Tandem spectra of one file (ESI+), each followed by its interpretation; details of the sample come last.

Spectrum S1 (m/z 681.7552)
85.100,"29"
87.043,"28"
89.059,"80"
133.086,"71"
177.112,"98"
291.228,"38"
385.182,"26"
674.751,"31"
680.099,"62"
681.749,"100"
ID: By mass alone: 133.086 C6H13O3+, 89.059 C4H9O2+, 87.043 C4H7O2+, 85.100 C6H13+. Commonly read as 133.086 (polyethylene glycol unit), 89.059 (polyethylene glycol unit), though other structures fit. No confident formula. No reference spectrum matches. Retention 6.2 min.

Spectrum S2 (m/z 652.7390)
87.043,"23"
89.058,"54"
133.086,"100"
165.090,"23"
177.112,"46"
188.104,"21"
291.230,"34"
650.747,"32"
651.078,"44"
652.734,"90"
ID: By mass alone: 133.086 C6H13O3+, 87.043 C4H7O2+. Commonly read as 133.086 (polyethylene glycol unit), though other structures fit. No confident formula. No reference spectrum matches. Retention 6.2 min.

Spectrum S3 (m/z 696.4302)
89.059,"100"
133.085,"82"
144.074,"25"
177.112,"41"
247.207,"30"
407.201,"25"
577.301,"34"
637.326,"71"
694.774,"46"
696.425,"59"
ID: By mass alone: 89.059 C4H9O2+. Commonly read as 89.059 (polyethylene glycol unit), though other structures fit. No confident formula. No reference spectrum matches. Retention 6.2 min.

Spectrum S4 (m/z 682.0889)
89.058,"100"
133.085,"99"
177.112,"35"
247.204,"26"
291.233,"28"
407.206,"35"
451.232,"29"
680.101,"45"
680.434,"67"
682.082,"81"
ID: No confident formula. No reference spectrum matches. Retention 6.2 min.

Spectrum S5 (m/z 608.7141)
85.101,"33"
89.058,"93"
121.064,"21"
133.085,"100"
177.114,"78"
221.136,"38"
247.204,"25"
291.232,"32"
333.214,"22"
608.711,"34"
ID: By mass alone: 89.058 C4H9O2+, 85.101 C6H13+. Commonly read as 89.058 (polyethylene glycol unit), though other structures fit. No confident formula. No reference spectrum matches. Retention 6.2 min.

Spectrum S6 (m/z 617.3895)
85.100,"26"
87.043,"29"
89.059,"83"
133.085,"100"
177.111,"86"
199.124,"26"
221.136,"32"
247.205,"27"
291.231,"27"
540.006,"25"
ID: By mass alone: 89.059 C4H9O2+, 85.100 C6H13+. Commonly read as 89.059 (polyethylene glycol unit), though other structures fit. No confident formula. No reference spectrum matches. Retention 6.2 min.

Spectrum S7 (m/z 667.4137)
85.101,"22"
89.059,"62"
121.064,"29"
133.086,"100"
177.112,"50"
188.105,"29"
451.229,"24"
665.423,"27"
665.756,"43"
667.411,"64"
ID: By mass alone: 89.059 C4H9O2+, 85.101 C6H13+. Commonly read as 89.059 (polyethylene glycol unit), though other structures fit. No confident formula. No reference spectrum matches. Retention 6.2 min.

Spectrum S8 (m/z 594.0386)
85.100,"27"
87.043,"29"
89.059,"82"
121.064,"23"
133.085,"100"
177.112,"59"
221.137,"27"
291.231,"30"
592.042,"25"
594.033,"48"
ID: By mass alone: 89.059 C4H9O2+, 87.043 C4H7O2+, 85.100 C6H13+. Commonly read as 89.059 (polyethylene glycol unit), though other structures fit. No confident formula. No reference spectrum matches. Retention 6.2 min.

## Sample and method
Organism: Homo sapiens
Acquired on: maXis
Study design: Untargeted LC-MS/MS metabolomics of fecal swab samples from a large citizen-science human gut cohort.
Material: feces
Extract: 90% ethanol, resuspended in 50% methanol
Clinical group: unhealthy (not otherwise specified)
Title: AmericanGut3K dataset
Accession: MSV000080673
